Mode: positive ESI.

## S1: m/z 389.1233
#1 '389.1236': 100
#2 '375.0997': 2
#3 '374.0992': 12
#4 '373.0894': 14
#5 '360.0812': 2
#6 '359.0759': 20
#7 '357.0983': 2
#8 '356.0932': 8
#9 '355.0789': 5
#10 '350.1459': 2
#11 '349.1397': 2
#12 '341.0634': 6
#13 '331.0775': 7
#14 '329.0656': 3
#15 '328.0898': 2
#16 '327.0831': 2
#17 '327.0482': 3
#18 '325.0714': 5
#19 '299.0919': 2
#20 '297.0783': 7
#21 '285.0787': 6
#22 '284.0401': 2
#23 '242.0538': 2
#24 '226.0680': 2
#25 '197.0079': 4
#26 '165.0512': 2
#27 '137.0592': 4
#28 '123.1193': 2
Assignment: Ion formula C20H21O8+; adduct and structure open. A better scan would help confirm this. It comes off at 4.2 min.

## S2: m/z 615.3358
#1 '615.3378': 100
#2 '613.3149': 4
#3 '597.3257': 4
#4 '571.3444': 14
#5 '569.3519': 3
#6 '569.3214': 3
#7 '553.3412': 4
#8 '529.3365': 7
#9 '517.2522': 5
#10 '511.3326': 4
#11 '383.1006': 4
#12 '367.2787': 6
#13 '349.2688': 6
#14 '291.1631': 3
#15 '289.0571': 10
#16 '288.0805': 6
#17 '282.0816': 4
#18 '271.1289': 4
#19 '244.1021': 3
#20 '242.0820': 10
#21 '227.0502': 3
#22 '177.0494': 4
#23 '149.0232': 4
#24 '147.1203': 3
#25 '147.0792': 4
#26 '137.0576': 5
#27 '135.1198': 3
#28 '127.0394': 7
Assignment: Tentative composition C29H52NaO12+. Another ion of the same compound would help confirm this. It comes off at 4.2 min.

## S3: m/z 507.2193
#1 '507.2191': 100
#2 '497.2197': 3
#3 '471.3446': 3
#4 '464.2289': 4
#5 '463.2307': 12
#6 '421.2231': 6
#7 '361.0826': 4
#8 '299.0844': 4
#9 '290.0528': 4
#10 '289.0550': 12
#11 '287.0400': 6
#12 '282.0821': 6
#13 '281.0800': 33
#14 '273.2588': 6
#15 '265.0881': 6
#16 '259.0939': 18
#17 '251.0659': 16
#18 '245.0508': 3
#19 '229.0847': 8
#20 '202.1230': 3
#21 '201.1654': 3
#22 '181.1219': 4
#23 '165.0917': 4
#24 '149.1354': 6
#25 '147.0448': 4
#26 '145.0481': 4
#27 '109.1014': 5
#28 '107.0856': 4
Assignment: Neutral losses: CO2 to 463.2307. Fragments with one fitting formula: 165.0917 C10H13O2+, 109.1014 C8H13+, 107.0856 C8H11+. Formula: undetermined. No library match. It comes off at 4.3 min.

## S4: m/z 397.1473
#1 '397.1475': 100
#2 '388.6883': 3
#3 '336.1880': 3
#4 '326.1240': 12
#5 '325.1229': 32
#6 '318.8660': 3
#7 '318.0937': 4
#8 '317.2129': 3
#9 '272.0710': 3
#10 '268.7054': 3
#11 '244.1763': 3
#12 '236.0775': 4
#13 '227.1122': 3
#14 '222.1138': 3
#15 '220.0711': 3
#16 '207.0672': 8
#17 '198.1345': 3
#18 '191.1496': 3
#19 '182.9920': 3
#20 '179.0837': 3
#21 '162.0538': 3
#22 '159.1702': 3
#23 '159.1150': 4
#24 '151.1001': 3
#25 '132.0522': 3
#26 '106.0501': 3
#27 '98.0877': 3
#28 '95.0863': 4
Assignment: Fragments with one fitting formula: 106.0501 C3H8NO3+, 95.0863 C7H11+. Formula: undetermined. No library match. It comes off at 4.0 min.

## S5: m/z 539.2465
#1 '539.2481': 100 C25H40NaO11+ (precursor)
#2 '537.2317': 5
#3 '521.2249': 4
#4 '455.2155': 3
#5 '454.2126': 21
#6 '453.2093': 77 C21H34NaO9+ (C4H6O2 lost)
#7 '435.1975': 18 C21H32NaO8+ (C4H8O3 lost)
#8 '393.1902': 9
#9 '293.2123': 36 C18H29O3+
#10 '289.1428': 5 C17H21O4+
#11 '288.0829': 3
#12 '281.0779': 16
#13 '276.2038': 4
#14 '275.2024': 37
#15 '271.1354': 9
#16 '201.1308': 3
#17 '187.1501': 4
#18 '173.1339': 4
#19 '167.1071': 3
#20 '157.1014': 3
#21 '153.0904': 5 C9H13O2+
#22 '149.0973': 4
#23 '147.1191': 4
#24 '137.0995': 3
#25 '127.0394': 3
#26 '121.1023': 4
#27 '107.0835': 4
#28 '85.0652': 4 C5H9O+
Assignment: Tentative composition C25H40NaO11+. A better scan would help confirm this. It comes off at 4.0 min.

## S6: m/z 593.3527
#1 '521.3172': 37
#2 '352.2158': 33
#3 '351.2177': 100
#4 '351.0840': 24
#5 '309.2802': 59 C20H37O2+
#6 '293.2837': 43 C20H37O+
#7 '291.2672': 85 C20H35O+
#8 '273.2578': 74 C20H33+
#9 '249.0620': 67
#10 '231.0509': 75 C9H11O7+
#11 '183.1399': 30
#12 '165.1645': 25 C12H21+
#13 '163.1480': 49 C12H19+
#14 '149.1321': 72 C11H17+
#15 '147.1165': 28 C11H15+
#16 '145.0517': 51
#17 '137.1319': 47 C10H17+
#18 '135.1171': 29 C10H15+
#19 '127.0385': 86 C6H7O3+
#20 '125.1322': 26 C9H17+
#21 '123.1165': 43 C9H15+
#22 '121.0992': 44
#23 '109.1019': 28 C8H13+
#24 '105.0169': 62
#25 '95.0853': 83 C7H11+
#26 '85.0279': 39 C4H5O2+
#27 '83.0842': 26
#28 '81.0705': 27 C6H9+
Assignment: Ion C29H53O12+, likely [M+H]+ of C29H52O12; structure open. A better scan would help confirm this. It comes off at 4.1 min.

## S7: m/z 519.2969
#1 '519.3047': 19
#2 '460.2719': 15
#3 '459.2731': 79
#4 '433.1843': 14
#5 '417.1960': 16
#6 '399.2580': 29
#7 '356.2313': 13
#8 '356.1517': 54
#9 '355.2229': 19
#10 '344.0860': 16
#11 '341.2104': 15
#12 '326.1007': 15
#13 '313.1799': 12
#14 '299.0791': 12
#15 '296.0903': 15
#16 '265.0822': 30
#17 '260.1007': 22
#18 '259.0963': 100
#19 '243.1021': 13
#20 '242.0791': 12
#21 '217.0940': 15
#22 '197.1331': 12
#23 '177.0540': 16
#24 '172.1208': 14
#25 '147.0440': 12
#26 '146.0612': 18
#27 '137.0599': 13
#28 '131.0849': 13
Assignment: Tentative composition C29H43O8+. A better scan would help confirm this. It comes off at 4.2 min.

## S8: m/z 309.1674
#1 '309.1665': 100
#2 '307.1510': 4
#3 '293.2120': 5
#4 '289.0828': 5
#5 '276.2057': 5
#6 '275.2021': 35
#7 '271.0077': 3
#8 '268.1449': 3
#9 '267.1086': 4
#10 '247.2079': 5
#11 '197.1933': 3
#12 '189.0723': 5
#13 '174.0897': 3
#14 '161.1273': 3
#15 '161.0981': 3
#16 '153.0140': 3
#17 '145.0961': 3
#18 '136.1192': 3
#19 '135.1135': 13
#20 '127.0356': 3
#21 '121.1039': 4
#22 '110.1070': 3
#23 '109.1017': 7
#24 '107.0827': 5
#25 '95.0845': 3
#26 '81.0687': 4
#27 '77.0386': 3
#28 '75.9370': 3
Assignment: Fragments with one fitting formula: 109.1017 C8H13+, 77.0386 C6H5+. Formula: undetermined. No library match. It comes off at 4.2 min.

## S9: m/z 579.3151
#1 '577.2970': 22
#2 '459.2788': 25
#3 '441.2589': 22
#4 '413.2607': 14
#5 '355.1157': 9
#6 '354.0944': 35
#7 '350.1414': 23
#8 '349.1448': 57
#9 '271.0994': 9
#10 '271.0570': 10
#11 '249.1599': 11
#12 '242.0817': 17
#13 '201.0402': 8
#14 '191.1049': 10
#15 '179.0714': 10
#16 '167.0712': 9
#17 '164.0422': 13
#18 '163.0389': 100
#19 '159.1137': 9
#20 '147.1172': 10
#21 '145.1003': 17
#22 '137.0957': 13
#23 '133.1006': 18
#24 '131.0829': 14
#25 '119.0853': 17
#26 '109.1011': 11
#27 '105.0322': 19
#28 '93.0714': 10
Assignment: Tentative composition C31H47O10+. A better scan would help confirm this. It comes off at 4.3 min.

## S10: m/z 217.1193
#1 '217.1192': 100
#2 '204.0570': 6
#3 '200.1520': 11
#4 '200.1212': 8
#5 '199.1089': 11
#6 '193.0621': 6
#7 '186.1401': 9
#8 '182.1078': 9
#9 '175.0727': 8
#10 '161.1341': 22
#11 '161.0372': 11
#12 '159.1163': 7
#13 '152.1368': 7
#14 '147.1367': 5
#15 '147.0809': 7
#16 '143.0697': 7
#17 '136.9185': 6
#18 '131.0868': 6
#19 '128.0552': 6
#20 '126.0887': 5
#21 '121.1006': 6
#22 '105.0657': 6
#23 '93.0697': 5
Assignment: Neutral losses: H2O to 199.1089, C3H6 to 175.0727. Fragments with one fitting formula: 121.1006 C9H13+, 105.0657 C3H9N2O2+, 93.0697 C7H9+. Formula: undetermined. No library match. It comes off at 4.3 min.

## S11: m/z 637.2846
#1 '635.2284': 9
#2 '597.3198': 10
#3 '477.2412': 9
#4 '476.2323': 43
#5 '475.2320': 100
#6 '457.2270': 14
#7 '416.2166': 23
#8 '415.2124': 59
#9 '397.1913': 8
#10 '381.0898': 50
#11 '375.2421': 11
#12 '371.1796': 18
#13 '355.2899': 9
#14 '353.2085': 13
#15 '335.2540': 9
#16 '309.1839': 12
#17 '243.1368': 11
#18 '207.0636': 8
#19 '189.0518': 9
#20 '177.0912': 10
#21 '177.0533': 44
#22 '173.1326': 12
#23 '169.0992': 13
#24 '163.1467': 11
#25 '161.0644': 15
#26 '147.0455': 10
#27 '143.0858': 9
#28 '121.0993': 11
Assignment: Ion formula C32H45O13+; adduct and structure open. A better scan would help confirm this. It comes off at 4.3 min.

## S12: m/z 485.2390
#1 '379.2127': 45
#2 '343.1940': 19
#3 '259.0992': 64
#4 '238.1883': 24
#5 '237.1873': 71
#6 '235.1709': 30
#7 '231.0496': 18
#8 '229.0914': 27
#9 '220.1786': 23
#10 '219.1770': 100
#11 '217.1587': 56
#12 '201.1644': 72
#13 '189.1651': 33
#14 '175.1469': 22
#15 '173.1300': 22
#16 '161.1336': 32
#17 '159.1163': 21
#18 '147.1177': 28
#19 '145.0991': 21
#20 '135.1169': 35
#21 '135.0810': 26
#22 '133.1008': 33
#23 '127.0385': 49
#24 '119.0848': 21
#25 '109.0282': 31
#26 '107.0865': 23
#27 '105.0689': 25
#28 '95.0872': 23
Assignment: Tentative composition C24H37O10+. It comes off at 4.0 min.

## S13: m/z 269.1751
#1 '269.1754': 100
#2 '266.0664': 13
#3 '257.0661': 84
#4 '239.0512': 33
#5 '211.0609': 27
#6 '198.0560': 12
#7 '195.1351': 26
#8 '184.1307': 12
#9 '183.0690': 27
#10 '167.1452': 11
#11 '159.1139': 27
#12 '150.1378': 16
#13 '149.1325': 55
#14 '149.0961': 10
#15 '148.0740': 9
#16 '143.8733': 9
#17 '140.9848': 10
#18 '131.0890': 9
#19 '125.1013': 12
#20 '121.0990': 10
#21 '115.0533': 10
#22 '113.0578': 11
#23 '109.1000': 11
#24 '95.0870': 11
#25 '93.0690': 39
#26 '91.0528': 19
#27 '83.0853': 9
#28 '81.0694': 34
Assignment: Tentative composition C15H25O4+. Much of the strong signal is not assigned to this ion. It comes off at 4.2 min.

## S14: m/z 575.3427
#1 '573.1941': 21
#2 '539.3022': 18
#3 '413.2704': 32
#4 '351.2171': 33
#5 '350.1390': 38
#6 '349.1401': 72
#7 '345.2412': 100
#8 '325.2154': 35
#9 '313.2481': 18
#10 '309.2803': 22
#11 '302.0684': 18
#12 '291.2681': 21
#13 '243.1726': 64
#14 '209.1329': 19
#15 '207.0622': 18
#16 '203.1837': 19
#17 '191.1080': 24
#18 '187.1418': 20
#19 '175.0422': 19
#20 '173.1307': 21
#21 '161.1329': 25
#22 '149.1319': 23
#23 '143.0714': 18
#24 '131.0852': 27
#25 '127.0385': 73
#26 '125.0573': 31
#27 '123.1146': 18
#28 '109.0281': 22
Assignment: Tentative composition C29H51O11+. A better scan would help confirm this. It comes off at 4.1 min.

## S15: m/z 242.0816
#1 '242.0820': 100 C14H12NO3+ (precursor)
#2 '229.0610': 1
#3 '228.0667': 1 C13H10NO3+ (CH2 lost)
#4 '227.0583': 14 C13H9NO3+•
#5 '215.0707': 1 C13H11O3+ (HCN lost)
#6 '214.0802': 1
#7 '213.0520': 2
#8 '212.0797': 1
#9 '203.0734': 1
#10 '201.0547': 3 C12H9O3+ (C2H3N lost)
#11 '200.0707': 5 C12H10NO2+ (C2H2O lost)
#12 '199.0616': 1
#13 '196.0759': 3 C13H10NO+ (CH2O2 lost)
#14 '189.0549': 9 C11H9O3+ (C3H3N lost)
#15 '187.0402': 3
#16 '186.0602': 1
#17 '185.0605': 1 C12H9O2+ (C2H3NO lost)
#18 '181.0571': 1
#19 '177.0560': 1
#20 '175.0374': 4
#21 '173.0603': 2 C11H9O2+ (C3H3NO lost)
#22 '172.0773': 2
#23 '170.0654': 1
#24 '167.0733': 1
#25 '159.0397': 1
#26 '145.0632': 1
#27 '131.0492': 4 C9H7O+ (C5H5NO2 lost)
#28 '115.0561': 1
Assignment: Ion C14H12NO3+, likely [M+H]+ of C14H11NO3; structure open. It comes off at 4.2 min.

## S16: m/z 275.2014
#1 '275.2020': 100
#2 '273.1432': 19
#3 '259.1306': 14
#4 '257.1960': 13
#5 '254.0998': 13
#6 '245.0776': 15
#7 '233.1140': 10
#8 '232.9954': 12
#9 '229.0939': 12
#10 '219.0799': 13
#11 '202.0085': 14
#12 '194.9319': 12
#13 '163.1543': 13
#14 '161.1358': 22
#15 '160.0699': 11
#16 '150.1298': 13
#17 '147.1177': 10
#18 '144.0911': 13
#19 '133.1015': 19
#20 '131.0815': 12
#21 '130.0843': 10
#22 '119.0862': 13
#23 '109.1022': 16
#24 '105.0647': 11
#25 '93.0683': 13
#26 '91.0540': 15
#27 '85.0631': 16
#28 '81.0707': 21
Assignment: Tentative composition C18H27O2+. It comes off at 4.2 min.

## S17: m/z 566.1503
#1 '566.1509': 26 C25H28NO14+ (precursor)
#2 '564.2544': 2
#3 '563.2482': 5
#4 '328.1643': 1
#5 '320.1023': 4
#6 '319.1529': 1
#7 '319.1002': 18
#8 '318.0977': 100 C16H16NO6+
#9 '318.0558': 3
#10 '317.1435': 2
#11 '316.1551': 3
#12 '313.0714': 1
#13 '303.0728': 10
#14 '302.0663': 2
#15 '300.1565': 3
#16 '286.0594': 1
#17 '285.0621': 6
#18 '271.1357': 2
#19 '260.0526': 1
#20 '257.0669': 4 C11H13O7+
#21 '256.1470': 1
#22 '229.0804': 2
#23 '217.0673': 1
#24 '201.1616': 1
#25 '194.0448': 2
#26 '177.1626': 1
#27 '133.1024': 2
#28 '127.0414': 1
Assignment: Ion C25H28NO14+, likely [M+H]+ of C25H27NO14; structure open. It comes off at 4.0 min.

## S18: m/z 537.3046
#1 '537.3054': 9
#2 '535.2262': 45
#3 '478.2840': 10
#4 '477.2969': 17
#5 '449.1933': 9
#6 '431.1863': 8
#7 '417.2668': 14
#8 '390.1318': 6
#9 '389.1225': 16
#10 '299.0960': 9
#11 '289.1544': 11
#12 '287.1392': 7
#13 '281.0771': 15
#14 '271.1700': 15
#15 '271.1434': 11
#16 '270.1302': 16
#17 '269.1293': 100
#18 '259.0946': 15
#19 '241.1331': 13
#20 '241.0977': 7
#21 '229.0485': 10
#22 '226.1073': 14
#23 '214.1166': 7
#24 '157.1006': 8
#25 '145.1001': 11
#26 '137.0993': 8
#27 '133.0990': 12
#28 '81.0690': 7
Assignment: Ion formula C29H45O9+; adduct and structure open. A better scan would help confirm this. Much of the strong signal is not assigned to this ion. It comes off at 4.3 min.

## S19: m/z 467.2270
#1 '467.2300': 22 C24H35O9+ (precursor)
#2 '450.2254': 19 C24H34O8+•
#3 '449.2169': 58 C24H33O8+ (H2O lost)
#4 '431.2106': 45
#5 '414.1973': 15
#6 '413.1963': 73 C24H29O6+ (3 H2O lost)
#7 '387.2168': 23 C23H31O5+ (CH4O4 lost)
#8 '327.1941': 16 C21H27O3+ (C3H8O6 lost)
#9 '303.0894': 16
#10 '279.0963': 19
#11 '259.1702': 15 C17H23O2+
#12 '220.1767': 15
#13 '219.1751': 45 C15H23O+
#14 '203.1785': 94 C15H23+
#15 '201.1633': 100 C15H21+
#16 '199.1502': 15
#17 '191.1031': 16
#18 '177.0548': 18 C10H9O3+
#19 '161.1281': 30
#20 '159.1181': 35
#21 '147.0465': 18
#22 '145.1012': 35 C11H13+
#23 '131.0854': 41 C10H11+
#24 '121.1022': 22
#25 '119.0857': 15 C9H11+
#26 '109.1001': 23
#27 '107.0847': 20 C8H11+
#28 '105.0710': 16
Assignment: Tentative composition C24H35O9+. It comes off at 4.0 min.

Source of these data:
Source: Citrus sinensis
MS platform: maXis 4G
Preparation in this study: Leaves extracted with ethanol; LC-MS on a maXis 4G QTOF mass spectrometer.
Method: maXis 4G LC-MS
Extract: ethanol
Material: leaf
Project: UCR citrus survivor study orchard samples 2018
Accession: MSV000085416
